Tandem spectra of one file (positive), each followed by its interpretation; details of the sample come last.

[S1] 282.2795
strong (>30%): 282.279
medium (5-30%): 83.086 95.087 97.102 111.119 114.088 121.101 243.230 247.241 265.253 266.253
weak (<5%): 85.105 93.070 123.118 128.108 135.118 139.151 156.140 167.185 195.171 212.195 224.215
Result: The ion is C18H36NO+. Retention 7.2 min.

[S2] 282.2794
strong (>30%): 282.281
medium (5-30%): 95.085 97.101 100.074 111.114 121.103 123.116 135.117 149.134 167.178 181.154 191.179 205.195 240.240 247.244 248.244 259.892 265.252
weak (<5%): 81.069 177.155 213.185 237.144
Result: Precursor loses NH3 to 265.252. Small ions: 167.178 C12H23+, 123.116 C9H15+, 97.101 C7H13+, 95.085 C7H11+, 81.069 C6H9+. No formula scored well. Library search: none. Retention 7.2 min.

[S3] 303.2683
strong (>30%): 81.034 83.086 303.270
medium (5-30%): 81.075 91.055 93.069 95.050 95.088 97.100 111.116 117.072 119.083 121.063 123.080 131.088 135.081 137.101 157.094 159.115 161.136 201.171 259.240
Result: Ion formula probably C21H35O+. Retention 7.3 min.

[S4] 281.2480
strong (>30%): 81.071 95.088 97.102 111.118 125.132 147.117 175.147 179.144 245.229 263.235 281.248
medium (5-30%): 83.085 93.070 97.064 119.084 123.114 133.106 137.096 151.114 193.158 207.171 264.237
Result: Likely formula C18H32O2 ([M+H]+, ion C18H33O2+). Retention 7.3 min.
Annotated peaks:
- 81.071 C6H9+
- 83.085 C6H11+ (C12H22O2 lost)
- 93.070 C7H9+ (C11H24O2 lost)
- 97.064 C6H9O+ (C12H24O lost)
- 97.102 C7H13+ (C11H20O2 lost)
- 119.084 C9H11+ (C9H22O2 lost)
- 125.132 C9H17+ (C9H16O2 lost)
- 137.096 C9H13O+ (C9H20O lost)
- 147.117 C11H15+ (C7H18O2 lost)
- 193.158 C13H21O+ (C5H12O lost)
- 263.235 C18H31O+ (H2O lost)
- 281.248 precursor

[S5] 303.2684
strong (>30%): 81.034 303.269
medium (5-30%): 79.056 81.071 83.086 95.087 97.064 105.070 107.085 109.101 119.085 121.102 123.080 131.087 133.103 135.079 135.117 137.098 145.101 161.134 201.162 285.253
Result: The ion is C21H35O+. This scan alone may not settle the call. Retention 7.3 min.
Structure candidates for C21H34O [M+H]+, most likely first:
- CCC1CCC2C3CCC4=CCCCC4(C)C3C(O)CC12C: 0.13
- CC12CCC(O)CC1=CCC1C2CCC2(C)C1CCC2(C)C: 0.08
- CCC1CCC2C3CCC4CC(=O)CCC4(C)C3CCC12C: 0.05
- other: 0.74
Annotated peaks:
- 81.034 C5H5O+
- 83.086 C6H11+
- 97.064 C6H9O+
- 105.070 C8H9+ (C13H26O lost)
- 107.085 C8H11+ (C13H24O lost)
- 109.101 C8H13+ (C13H22O lost)
- 119.085 C9H11+ (C12H24O lost)
- 121.102 C9H13+ (C12H22O lost)
- 123.080 C8H11O+ (C13H24 lost)
- 135.079 C9H11O+ (C12H24 lost)
- 135.117 C10H15+ (C11H20O lost)
- 145.101 C11H13+ (C10H22O lost)
- 201.162 C15H21+ (C6H14O lost)
- 303.269 precursor

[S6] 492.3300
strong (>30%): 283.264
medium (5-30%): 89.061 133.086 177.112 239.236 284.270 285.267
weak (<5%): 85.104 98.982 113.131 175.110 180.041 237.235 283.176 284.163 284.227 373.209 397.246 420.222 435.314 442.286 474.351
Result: Ion formula probably C28H46NO6+. This scan alone may not settle the call. Retention 7.3 min.
Annotated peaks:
- 239.236 C16H31O+
- 283.264 C18H35O2+

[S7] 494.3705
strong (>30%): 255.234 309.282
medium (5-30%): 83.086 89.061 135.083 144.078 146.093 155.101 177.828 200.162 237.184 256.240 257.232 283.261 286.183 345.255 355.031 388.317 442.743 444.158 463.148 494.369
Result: Small ions: 83.086 C6H11+. No formula scored well. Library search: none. Retention 7.4 min.

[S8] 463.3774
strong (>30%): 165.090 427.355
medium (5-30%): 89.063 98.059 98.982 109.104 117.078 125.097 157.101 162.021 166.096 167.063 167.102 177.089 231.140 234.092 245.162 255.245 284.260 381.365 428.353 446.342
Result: Ion formula probably C29H51O4+. Retention 7.5 min.
Annotated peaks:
- 157.101 C12H13+
- 165.090 C10H13O2+
- 427.355 C29H47O2+ (2 H2O lost)

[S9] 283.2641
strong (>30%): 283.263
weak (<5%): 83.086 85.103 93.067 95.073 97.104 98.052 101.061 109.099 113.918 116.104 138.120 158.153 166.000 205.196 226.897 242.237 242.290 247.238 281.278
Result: Ion formula probably C18H35O2+. This scan alone may not settle the call. Retention 7.5 min.

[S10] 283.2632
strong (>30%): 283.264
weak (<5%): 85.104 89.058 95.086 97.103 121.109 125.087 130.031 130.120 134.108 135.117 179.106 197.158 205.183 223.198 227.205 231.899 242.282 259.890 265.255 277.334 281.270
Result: Likely formula C18H34O2 ([M+H]+, ion C18H35O2+). Retention 7.5 min.

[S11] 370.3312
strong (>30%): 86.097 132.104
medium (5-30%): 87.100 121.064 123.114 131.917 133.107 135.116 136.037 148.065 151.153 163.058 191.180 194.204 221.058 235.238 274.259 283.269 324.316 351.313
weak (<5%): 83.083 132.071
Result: The ion is C22H44NO3+. Some main peaks are unassigned, so the spectrum may be mixed. Retention 7.5 min.

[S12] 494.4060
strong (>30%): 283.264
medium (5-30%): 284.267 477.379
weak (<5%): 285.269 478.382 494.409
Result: The ion is C26H56NO7+. Some main peaks are unassigned, so the spectrum may be mixed. Retention 7.6 min.

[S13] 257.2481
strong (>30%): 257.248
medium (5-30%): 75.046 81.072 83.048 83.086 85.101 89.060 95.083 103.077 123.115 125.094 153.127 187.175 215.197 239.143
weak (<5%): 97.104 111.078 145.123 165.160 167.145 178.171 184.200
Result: Likely formula C16H32O2 ([M+H]+, ion C16H33O2+). Retention 7.6 min.

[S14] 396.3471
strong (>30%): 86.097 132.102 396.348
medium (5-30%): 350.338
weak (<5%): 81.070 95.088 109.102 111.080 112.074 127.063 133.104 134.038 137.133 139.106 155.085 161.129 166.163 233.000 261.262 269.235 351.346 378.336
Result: Likely formula C24H45NO3 ([M+H]+, ion C24H46NO3+). Class: Carboxylic acids and derivatives. Retention 7.6 min.
Annotated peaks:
- 86.097 C5H12N+
- 132.102 C6H14NO2+
- 378.336 C24H44NO2+ (H2O lost)
- 396.348 precursor

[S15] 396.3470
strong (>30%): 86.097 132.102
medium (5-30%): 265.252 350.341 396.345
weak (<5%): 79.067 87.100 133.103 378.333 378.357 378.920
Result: Likely formula C24H45NO3 ([M+H]+, ion C24H46NO3+). Class: Carboxylic acids and derivatives. Retention 7.7 min.
Annotated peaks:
- 86.097 C5H12N+
- 132.102 C6H14NO2+
- 265.252 C18H33O+ (C6H13NO2 lost)
- 350.341 C23H44NO+ (CH2O2 lost)
- 396.345 precursor

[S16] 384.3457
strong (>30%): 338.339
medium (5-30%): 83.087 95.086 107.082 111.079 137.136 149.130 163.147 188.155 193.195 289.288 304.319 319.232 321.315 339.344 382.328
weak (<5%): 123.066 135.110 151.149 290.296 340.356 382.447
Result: Ion formula probably C23H46NO3+. Retention 7.7 min.
Annotated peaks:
- 95.086 C7H11+
- 111.079 C7H11O+
- 163.147 C12H19+
- 193.195 C14H25+ (C9H21NO3 lost)
- 289.288 C21H37+ (C2H9NO3 lost)
- 321.315 C22H41O+ (CH5NO2 lost)
- 338.339 C22H44NO+ (CH2O2 lost)
- 340.356 C22H46NO+ (CO2 lost)

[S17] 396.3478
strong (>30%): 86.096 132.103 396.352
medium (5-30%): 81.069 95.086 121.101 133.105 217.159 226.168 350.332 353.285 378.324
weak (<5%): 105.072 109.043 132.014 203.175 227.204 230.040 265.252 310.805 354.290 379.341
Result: A weak lead: FA 18:1 amide of leucine, C24H45NO3, [M+H]+. This scan alone may not settle the call. Retention 7.7 min.
Annotated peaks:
- 81.069 C6H9+
- 86.096 C5H12N+
- 95.086 C7H11+
- 121.101 C9H13+
- 132.103 C6H14NO2+
- 217.159 C15H21O+ (C9H25NO2 lost)
- 265.252 C18H33O+ (C6H13NO2 lost)

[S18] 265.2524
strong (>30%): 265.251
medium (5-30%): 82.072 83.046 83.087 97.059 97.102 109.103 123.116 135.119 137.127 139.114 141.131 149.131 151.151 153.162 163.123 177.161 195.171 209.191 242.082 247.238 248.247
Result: The ion is C18H33O+. Retention 7.7 min.

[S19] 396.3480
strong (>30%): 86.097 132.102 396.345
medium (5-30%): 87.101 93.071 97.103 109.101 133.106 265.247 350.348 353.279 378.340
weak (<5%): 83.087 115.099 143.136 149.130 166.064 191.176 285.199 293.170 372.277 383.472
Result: A weak lead: FA 18:1 amide of leucine, C24H45NO3, [M+H]+. This scan alone may not settle the call. Retention 7.7 min.
Annotated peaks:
- 86.097 C5H12N+
- 109.101 C8H13+
- 132.102 C6H14NO2+
- 396.345 precursor

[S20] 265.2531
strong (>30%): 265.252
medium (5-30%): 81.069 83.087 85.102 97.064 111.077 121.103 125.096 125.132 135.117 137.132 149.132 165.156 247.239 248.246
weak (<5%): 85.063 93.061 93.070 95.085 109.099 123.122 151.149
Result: The ion is C18H33O+. Retention 7.7 min.

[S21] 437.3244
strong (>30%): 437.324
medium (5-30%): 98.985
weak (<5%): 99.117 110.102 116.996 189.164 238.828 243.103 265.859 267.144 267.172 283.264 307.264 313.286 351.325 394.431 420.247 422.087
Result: Ion formula probably C24H46NaO5+. Another ion of the same compound would help confirm this. Retention 7.7 min.

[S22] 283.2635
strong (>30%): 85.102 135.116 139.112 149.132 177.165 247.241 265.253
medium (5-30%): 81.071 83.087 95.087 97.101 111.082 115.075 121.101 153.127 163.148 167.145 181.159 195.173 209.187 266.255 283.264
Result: Likely formula C18H34O2 ([M+H]+, ion C18H35O2+). Retention 7.8 min.
Annotated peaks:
- 85.102 C6H13+ (C12H22O2 lost)
- 97.101 C7H13+ (C11H22O2 lost)
- 115.075 C6H11O2+ (C12H24 lost)
- 121.101 C9H13+ (C9H22O2 lost)
- 135.116 C10H15+ (C8H20O2 lost)
- 139.112 C9H15O+ (C9H20O lost)
- 149.132 C11H17+ (C7H18O2 lost)
- 153.127 C10H17O+ (C8H18O lost)
- 181.159 C12H21O+ (C6H14O lost)
- 195.173 C13H23O+ (C5H12O lost)
- 247.241 C18H31+ (2 H2O lost)
- 265.253 C18H33O+ (H2O lost)
- 283.264 precursor

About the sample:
Species: Homo sapiens
Mass spectrometer: maXis impact HD
Preparation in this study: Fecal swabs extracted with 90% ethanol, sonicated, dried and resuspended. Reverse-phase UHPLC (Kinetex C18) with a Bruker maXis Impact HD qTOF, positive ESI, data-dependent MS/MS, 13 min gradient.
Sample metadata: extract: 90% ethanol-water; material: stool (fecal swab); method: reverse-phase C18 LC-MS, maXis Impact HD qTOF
Title: American Gut Phase 1 - Metabolomics
